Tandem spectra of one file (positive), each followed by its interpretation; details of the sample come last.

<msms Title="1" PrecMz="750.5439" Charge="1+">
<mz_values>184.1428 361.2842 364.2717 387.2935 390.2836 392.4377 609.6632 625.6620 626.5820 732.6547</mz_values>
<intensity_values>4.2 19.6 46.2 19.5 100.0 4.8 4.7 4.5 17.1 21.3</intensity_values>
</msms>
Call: Tentative composition C43H77NO7P+. Observed at 3290 s.

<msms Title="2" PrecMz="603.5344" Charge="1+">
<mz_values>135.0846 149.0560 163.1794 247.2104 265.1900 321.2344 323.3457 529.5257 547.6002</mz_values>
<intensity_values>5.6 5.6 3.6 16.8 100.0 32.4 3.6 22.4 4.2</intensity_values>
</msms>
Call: Tentative composition C39H71O4+. Observed at 3293 s.

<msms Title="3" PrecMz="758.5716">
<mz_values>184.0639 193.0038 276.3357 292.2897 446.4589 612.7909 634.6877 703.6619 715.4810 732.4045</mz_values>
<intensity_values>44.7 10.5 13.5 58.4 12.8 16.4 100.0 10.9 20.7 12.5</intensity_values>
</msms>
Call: Tentative composition C42H81NO8P+. Much of the strong signal is not assigned to this ion. Observed at 3300 s.

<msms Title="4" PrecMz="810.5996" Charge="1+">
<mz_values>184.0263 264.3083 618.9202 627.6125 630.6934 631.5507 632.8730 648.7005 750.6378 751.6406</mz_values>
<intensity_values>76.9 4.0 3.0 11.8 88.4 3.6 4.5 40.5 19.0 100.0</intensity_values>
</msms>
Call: Tentative composition C46H85NO8P+. This scan alone may not settle the call. Much of the strong signal is not assigned to this ion. Observed at 3308 s.

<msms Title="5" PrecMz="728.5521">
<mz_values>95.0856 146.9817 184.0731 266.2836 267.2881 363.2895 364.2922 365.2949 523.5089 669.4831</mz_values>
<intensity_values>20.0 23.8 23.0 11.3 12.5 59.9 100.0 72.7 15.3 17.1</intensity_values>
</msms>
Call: Fragments with one fitting formula: 95.0856 C7H11+. Observed at 3314 s.

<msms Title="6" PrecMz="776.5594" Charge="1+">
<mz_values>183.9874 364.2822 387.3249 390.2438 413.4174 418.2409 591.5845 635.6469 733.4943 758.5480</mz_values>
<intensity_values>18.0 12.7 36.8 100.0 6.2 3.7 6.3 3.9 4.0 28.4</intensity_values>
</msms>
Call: Tentative composition C45H79NO7P+. This scan alone may not settle the call. Observed at 3320 s.
Peaks: 387.3249: C26H43O2+ | 390.2438: C26H32NO2+ | 591.5845: C43H75+ | 758.5480: C45H77NO6P+

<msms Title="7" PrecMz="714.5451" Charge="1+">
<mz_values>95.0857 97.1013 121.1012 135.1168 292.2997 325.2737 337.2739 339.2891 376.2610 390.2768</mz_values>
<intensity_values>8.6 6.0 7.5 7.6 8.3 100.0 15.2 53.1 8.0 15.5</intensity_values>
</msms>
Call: Likely formula C40H76NO7P ([M+H]+, ion C40H77NO7P+). Observed at 3322 s.
Peaks: 95.0857: C7H11+ | 97.1013: C7H13+ | 121.1012: C9H13+ | 135.1168: C10H15+ | 292.2997: C20H38N+ | 325.2737: C20H37O3+ | 337.2739: C21H37O3+ | 339.2891: C21H39O3+ | 376.2610: C19H39NO4P+ | 390.2768: C20H41NO4P+

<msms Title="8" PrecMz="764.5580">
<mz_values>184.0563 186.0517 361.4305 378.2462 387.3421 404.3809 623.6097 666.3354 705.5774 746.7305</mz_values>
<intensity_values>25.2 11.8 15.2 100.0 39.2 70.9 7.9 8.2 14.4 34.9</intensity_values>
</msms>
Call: Tentative composition C44H79NO7P+. This scan alone may not settle the call. Observed at 3343 s.

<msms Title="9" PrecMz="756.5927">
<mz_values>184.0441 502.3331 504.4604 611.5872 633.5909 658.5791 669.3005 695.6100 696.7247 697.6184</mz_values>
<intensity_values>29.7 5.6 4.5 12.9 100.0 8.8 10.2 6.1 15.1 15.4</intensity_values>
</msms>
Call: Tentative composition C43H83NO7P+. Observed at 3349 s.

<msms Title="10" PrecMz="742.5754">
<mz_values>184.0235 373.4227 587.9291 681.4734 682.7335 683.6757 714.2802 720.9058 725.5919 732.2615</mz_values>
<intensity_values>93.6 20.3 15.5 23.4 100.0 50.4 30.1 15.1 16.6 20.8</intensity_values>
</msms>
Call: Tentative composition C42H81NO7P+. Observed at 3355 s.

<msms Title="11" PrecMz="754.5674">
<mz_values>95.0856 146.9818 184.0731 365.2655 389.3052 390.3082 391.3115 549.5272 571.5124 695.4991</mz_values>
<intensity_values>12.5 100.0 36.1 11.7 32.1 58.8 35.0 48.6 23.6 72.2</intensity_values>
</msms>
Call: Fragments with one fitting formula: 95.0856 C7H11+. Observed at 3358 s.

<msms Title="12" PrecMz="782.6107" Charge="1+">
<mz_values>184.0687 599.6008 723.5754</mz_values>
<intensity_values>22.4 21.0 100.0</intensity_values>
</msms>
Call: Tentative composition C45H85NO7P+. This scan alone may not settle the call. Observed at 3369 s.

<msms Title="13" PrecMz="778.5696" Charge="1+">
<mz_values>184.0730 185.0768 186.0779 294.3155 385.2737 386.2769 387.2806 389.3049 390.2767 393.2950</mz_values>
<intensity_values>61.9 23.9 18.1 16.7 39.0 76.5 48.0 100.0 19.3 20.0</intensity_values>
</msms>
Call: Unknown. Observed at 3371 s.

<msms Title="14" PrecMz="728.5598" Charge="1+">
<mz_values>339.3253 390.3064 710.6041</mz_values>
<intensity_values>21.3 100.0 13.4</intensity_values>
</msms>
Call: Tentative composition C41H79NO7P+. Observed at 3395 s.
Peaks: 339.3253: C22H43O2+

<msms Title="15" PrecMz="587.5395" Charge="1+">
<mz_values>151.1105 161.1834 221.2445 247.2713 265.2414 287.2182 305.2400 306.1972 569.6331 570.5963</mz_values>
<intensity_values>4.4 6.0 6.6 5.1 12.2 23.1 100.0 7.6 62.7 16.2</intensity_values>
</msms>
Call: Tentative composition C39H71O3+. This scan alone may not settle the call. Much of the strong signal is not assigned to this ion. Observed at 3409 s.

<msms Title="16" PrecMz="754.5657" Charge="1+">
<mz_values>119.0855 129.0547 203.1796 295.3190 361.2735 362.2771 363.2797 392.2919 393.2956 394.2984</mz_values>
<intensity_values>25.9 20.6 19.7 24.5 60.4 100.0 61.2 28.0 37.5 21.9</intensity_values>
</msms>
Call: Fragments with one fitting formula: 129.0547 C6H9O3+, 119.0855 C9H11+. Observed at 3419 s.

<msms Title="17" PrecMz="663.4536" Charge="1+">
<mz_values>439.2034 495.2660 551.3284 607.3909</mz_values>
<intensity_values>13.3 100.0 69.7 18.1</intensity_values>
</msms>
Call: [M+H]+ of C42H63O4P, probably Tris(2,4-di-tert-butylphenyl)phosphate, CC(C)(C)c1ccc(OP(=O)(Oc2ccc(C(C)(C)C)cc2C(C)(C)C)Oc2ccc(C(C)(C)C)cc2C(C)(C)C)c(C(C)(C)C)c1. Observed at 3427 s.
Possible structures for C42H63O4P [M+H]+ (probability): 0.80 Tris(2,4-di-tert-butylphenyl)phosphate, CC(C)(C)c1ccc(OP(=O)(Oc2ccc(C(C)(C)C)cc2C(C)(C)C)Oc2ccc(C(C)(C)C)cc2C(C)(C)C)c(C(C)(C)C)c1 | 0.04 tris(3,5-ditert-butylphenyl) phosphate, CC(C)(C)c1cc(OP(=O)(Oc2cc(C(C)(C)C)cc(C(C)(C)C)c2)Oc2cc(C(C)(C)C)cc(C(C)(C)C)c2)cc(C(C)(C)C)c1 | 0.16 none of these
Peaks: 439.2034: C26H32O4P+ | 495.2660: C30H40O4P+ | 551.3284: C34H48O4P+ | 607.3909: C38H56O4P+

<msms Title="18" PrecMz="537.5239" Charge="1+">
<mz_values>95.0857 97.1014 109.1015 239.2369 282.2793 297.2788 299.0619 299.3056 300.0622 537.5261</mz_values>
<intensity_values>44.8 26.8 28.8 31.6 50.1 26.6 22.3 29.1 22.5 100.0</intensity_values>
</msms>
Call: Fragments with one fitting formula: 109.1015 C8H13+, 97.1014 C7H13+, 95.0857 C7H11+. Observed at 3427 s.

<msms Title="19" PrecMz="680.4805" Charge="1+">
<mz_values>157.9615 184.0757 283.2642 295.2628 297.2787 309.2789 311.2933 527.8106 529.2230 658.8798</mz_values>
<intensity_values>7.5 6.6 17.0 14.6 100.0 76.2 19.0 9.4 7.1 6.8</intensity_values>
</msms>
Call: The ion is C42H67NO4P+. This ion alone may not settle the call. Observed at 3428 s.

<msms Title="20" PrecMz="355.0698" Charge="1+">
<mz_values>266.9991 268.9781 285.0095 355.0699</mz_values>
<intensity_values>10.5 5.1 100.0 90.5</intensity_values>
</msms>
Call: Reads as siloxane background ion. Observed at 3428 s.

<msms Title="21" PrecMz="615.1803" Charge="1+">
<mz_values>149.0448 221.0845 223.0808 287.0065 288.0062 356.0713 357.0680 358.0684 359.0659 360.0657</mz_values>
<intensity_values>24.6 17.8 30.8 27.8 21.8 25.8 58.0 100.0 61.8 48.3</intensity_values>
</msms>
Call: Ranked ion formulas (unconfirmed): C33H31N2O8S+, score 0.16. Observed at 3431 s.

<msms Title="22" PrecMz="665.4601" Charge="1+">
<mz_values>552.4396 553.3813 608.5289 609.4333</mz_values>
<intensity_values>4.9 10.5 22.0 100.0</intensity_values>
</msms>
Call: Tentative composition C42H64O4P+. What was isolated is the M+2 isotope of that ion. Observed at 3433 s.

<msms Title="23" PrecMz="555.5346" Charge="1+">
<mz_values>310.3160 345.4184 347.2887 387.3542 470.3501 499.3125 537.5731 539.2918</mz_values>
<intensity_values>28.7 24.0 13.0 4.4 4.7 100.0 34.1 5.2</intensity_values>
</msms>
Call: Tentative composition C35H71O4+. This scan alone may not settle the call. Much of the strong signal is not assigned to this ion. Observed at 3434 s.

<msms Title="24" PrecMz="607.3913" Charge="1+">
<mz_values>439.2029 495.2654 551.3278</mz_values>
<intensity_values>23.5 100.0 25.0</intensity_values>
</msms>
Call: Likely formula C38H55O4P ([M+H]+, ion C38H56O4P+). Class: Organic phosphoric acids and derivatives. Observed at 3437 s.
Possible structures for C38H55O4P [M+H]+ (probability): 0.16 CC(C)(C)c1ccc(OP(=O)(Oc2ccc(C(C)(C)C)cc2C(C)(C)C)Oc2ccc(C(C)(C)C)cc2C(C)(C)C)cc1 (in silico) | 0.04 (2-tert-butylphenyl) bis(2,4-ditert-butylphenyl) phosphate, CC(C)(C)c1ccc(OP(=O)(Oc2ccccc2C(C)(C)C)Oc2ccc(C(C)(C)C)cc2C(C)(C)C)c(C(C)(C)C)c1 | 0.80 none of these
Peaks: 439.2029: C26H32O4P+ | 495.2654: C30H40O4P+ | 551.3278: C34H48O4P+

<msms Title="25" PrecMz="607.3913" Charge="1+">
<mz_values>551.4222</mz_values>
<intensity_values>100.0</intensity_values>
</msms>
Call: Tentative composition C38H56O4P+. This scan alone may not settle the call. Much of the strong signal is not assigned to this ion. Observed at 3437 s.

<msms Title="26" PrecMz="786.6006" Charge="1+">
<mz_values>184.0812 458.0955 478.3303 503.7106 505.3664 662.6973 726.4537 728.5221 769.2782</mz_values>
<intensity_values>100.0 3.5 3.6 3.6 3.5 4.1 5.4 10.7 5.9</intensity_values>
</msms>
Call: Tentative composition C44H85NO8P+. Observed at 3438 s.

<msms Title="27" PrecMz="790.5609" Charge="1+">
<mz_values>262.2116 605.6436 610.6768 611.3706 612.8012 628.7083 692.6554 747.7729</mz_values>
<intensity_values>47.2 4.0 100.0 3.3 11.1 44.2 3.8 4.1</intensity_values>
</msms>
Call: The ion is C42H81NO10P+. This scan alone may not settle the call. Much of the strong signal is not assigned to this ion. Observed at 3451 s.

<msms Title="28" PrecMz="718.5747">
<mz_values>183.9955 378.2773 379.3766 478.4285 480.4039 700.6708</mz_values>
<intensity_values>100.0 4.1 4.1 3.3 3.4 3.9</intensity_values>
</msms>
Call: Tentative composition C40H81NO7P+. Observed at 3477 s.

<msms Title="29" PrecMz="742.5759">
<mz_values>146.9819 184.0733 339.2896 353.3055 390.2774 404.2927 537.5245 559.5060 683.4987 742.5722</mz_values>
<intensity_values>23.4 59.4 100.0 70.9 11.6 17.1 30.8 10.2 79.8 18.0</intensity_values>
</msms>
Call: Tentative composition C42H81NO7P+. Observed at 3484 s.
Peaks: 184.0733: C5H15NO4P+ | 339.2896: C21H39O3+ | 353.3055: C22H41O3+ | 390.2774: C20H41NO4P+ | 404.2927: C21H43NO4P+ | 537.5245: C35H69O3+ | 683.4987: C39H72O7P+ | 742.5722: C42H81NO7P+ (precursor)

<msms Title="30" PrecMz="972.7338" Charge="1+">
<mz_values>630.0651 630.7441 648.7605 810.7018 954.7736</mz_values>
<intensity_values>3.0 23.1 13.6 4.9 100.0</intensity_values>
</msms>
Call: Tentative composition C54H102NO13+. This scan alone may not settle the call. Much of the strong signal is not assigned to this ion. Observed at 3489 s.

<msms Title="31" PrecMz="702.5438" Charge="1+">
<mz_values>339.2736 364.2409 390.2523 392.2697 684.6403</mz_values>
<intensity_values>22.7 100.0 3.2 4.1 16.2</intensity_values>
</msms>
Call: Likely formula C39H76NO7P ([M+H]+, ion C39H77NO7P+). Class: Glycerophospholipids. This scan alone may not settle the call. Observed at 3495 s.

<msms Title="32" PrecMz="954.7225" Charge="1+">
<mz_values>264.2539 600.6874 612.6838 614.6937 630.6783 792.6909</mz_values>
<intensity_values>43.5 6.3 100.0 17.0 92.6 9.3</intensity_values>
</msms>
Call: The ion is C54H100NO12+. This scan alone may not settle the call. Observed at 3496 s.

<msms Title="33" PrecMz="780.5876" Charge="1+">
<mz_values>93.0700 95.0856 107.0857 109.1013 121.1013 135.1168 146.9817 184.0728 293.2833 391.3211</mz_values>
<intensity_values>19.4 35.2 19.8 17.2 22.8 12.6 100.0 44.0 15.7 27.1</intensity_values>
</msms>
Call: Tentative composition C45H83NO7P+. This scan alone may not settle the call. Observed at 3496 s.
Peaks: 93.0700: C7H9+ | 95.0856: C7H11+ | 107.0857: C8H11+ | 109.1013: C8H13+ | 121.1013: C9H13+ | 135.1168: C10H15+ | 184.0728: C5H15NO4P+ | 293.2833: C20H37O+ | 391.3211: C25H43O3+

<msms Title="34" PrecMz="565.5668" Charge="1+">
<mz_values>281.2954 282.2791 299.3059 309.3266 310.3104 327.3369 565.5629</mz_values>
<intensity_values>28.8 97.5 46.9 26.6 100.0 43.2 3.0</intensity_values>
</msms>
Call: Tentatively N-[2-(hexadecanoylamino)ethyl]octadecanamide, CCCCCCCCCCCCCCCCCC(=O)NCCNC(=O)CCCCCCCCCCCCCCC or a related isomer (C36H72N2O2, [M+H]+). Class: Fatty Acyls. Observed at 3513 s.
Possible structures for C36H72N2O2 [M+H]+ (probability): 0.44 N-[2-(hexadecanoylamino)ethyl]octadecanamide, CCCCCCCCCCCCCCCCCC(=O)NCCNC(=O)CCCCCCCCCCCCCCC | 0.56 none of these
Peaks: 281.2954: C18H37N2+ | 282.2791: C18H36NO+ | 299.3059: C18H39N2O+ | 309.3266: C20H41N2+ | 310.3104: C20H40NO+ | 327.3369: C20H43N2O+ | 565.5629: C36H73N2O2+ (precursor)

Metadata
Sample origin: Homo sapiens
Acquired on: LTQ Orbitrap Velos
Preparation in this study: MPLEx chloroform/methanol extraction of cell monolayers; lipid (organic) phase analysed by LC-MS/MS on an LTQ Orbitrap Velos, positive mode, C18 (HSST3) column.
Time: 0 h
Extract: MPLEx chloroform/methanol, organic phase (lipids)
Strain: Calu-3
Material: cultured lung cells, lipid extract
Treatment: mock infection
Method: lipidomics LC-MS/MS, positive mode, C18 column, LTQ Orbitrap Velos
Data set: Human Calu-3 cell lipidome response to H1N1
Tags: omics, lipidomics, H7N9
